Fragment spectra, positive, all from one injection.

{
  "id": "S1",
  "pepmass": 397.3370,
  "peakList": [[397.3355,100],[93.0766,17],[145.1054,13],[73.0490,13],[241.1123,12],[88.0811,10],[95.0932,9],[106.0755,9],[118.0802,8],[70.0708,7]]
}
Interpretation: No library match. No confident formula. Retention time: 728 s.

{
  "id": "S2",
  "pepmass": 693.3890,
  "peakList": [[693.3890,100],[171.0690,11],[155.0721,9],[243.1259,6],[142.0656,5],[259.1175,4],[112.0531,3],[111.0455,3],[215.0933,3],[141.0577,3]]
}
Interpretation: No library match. No confident formula. Low-mass fragments fit 155.0721 C8H11O3+, 142.0656 C10H8N+, 111.0455 C6H7O2+. Retention time: 494 s.

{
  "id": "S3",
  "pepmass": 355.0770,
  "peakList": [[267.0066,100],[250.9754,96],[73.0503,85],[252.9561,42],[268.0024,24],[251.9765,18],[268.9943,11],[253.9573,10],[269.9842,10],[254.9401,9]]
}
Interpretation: Reads as inorganic or metal-containing ion. Confidence 0.80. Retention time: 732 s.

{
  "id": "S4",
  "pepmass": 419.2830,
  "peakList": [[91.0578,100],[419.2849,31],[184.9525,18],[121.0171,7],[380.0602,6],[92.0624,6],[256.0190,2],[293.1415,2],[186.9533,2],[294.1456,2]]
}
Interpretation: Ion formula probably C25H39O5+. A better scan would help confirm this. Some main peaks are unassigned, so the spectrum may be mixed. Retention time: 413 s.

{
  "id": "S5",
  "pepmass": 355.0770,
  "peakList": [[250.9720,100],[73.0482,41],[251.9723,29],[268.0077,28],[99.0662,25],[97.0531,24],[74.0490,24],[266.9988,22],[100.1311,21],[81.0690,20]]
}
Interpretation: Reads as inorganic or metal-containing ion. A better scan would help confirm this. Confidence 0.78. Retention time: 640 s.

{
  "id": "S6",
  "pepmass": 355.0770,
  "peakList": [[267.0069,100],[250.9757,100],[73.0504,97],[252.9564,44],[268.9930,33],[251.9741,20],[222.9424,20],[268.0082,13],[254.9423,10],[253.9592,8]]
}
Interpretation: Reads as inorganic or metal-containing ion. Confidence 0.80. Retention time: 786 s.

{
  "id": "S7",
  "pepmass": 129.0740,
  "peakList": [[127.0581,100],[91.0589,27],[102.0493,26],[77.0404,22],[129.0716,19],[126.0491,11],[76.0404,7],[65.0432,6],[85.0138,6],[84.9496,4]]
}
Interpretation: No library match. Ranked ion formulas (unconfirmed): C7H13S+ (score 0.31, explains 33%). Retention time: 456 s.

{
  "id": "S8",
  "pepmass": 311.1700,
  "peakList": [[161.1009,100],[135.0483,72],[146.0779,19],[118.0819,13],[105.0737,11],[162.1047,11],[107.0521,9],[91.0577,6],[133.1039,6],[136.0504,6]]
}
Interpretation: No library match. Ranked ion formulas (unconfirmed): C17H27O3S+ (score 0.40, explains 65%). Retention time: 557 s.

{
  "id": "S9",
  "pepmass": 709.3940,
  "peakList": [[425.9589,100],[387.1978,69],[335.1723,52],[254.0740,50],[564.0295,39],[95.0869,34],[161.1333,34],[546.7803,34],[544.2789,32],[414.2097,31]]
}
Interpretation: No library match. No confident formula. Low-mass fragments fit 161.1333 C12H17+, 95.0869 C7H11+. Retention time: 954 s.

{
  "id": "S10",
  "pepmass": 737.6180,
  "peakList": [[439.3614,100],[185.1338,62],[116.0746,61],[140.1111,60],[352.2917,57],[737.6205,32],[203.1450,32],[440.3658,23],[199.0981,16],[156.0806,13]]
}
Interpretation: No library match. No confident formula. Retention time: 495 s.

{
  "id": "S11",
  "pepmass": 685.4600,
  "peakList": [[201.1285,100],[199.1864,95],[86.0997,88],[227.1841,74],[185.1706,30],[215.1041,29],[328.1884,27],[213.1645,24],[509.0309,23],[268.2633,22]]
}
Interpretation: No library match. No confident formula. Retention time: 627 s.

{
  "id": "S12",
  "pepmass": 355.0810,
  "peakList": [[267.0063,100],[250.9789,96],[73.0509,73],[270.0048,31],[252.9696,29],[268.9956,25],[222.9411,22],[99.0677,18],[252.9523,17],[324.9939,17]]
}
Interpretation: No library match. No confident formula. Retention time: 736 s.

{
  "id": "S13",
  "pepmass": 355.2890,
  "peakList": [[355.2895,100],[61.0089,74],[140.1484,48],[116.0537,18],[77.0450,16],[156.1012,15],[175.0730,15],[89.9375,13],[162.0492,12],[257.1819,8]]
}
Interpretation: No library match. No confident formula. Retention time: 489 s.

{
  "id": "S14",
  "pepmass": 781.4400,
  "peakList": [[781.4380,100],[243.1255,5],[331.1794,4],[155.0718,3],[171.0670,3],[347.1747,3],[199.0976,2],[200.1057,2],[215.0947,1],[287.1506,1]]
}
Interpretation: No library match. No confident formula. Low-mass fragments fit 155.0718 C8H11O3+. Retention time: 487 s.

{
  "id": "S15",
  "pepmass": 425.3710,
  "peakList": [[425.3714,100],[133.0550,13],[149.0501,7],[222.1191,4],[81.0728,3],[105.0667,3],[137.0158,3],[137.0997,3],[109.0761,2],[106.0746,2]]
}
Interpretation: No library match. No confident formula. Low-mass fragments fit 109.0761 C6H9N2+, 105.0667 C3H9N2O2+. Retention time: 826 s.

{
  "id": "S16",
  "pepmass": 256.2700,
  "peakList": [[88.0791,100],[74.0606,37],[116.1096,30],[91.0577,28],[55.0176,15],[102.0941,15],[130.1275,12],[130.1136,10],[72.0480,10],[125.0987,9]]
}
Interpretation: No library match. No confident formula. Low-mass fragments fit 55.0176 C3H3O+. Retention time: 535 s.

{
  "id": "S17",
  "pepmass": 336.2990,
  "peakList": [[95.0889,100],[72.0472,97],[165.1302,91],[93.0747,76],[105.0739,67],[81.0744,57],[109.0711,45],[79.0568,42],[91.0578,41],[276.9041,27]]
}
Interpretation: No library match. No confident formula. Retention time: 591 s.

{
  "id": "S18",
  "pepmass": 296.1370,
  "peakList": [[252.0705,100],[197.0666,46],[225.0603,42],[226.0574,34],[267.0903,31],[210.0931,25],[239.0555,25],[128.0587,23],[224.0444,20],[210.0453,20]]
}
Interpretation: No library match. No confident formula. Retention time: 544 s.

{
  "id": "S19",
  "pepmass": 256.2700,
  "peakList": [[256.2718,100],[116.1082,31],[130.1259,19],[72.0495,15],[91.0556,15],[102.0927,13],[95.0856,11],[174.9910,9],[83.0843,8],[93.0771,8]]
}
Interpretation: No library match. No confident formula. Retention time: 556 s.

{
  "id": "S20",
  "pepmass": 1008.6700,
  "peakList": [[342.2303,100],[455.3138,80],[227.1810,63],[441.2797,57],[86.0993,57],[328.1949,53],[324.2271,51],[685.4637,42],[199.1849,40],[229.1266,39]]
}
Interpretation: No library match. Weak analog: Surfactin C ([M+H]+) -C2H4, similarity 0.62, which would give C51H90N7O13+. No confident formula. Retention time: 587 s.

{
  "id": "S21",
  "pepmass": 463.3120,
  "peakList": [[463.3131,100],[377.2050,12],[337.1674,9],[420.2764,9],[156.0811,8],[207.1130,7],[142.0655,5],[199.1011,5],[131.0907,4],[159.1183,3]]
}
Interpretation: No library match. No confident formula. Low-mass fragments fit 159.1183 C12H15+, 156.0811 C11H10N+, 142.0655 C10H8N+. Retention time: 411 s.

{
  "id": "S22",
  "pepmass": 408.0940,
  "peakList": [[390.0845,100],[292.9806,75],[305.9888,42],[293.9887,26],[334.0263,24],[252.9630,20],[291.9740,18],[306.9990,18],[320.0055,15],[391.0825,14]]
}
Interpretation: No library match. No confident formula. Retention time: 608 s.

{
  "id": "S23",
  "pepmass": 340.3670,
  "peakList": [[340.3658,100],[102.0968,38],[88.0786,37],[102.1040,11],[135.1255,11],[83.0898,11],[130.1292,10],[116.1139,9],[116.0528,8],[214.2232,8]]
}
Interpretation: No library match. No confident formula. Low-mass fragments fit 102.1040 C4H12N3+. Retention time: 879 s.

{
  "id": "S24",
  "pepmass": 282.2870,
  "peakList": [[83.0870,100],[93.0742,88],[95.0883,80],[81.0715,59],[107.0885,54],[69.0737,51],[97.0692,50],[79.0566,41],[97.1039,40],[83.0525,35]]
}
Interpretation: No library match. No confident formula. Retention time: 567 s.

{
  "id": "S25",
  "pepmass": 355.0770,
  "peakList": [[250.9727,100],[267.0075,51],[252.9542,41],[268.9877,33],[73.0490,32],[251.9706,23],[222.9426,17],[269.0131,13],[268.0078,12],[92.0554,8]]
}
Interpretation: Reads as inorganic or metal-containing ion. Confidence 0.80. Retention time: 922 s.

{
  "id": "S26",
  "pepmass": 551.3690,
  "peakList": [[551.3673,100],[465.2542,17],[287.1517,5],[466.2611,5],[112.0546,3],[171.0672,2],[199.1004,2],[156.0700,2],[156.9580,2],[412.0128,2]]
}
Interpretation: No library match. No confident formula. Retention time: 404 s.

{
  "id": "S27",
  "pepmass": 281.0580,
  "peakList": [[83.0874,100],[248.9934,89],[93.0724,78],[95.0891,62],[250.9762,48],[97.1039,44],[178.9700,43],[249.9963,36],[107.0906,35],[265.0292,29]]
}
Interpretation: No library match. No confident formula. Retention time: 562 s.

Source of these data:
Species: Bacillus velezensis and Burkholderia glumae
Acquired on: Xevo G2 Q-Tof
Preparation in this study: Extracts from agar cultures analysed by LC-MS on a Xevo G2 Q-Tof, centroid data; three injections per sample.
Treatment: co-culture with B. glumae
Setting: interaction zone
Title: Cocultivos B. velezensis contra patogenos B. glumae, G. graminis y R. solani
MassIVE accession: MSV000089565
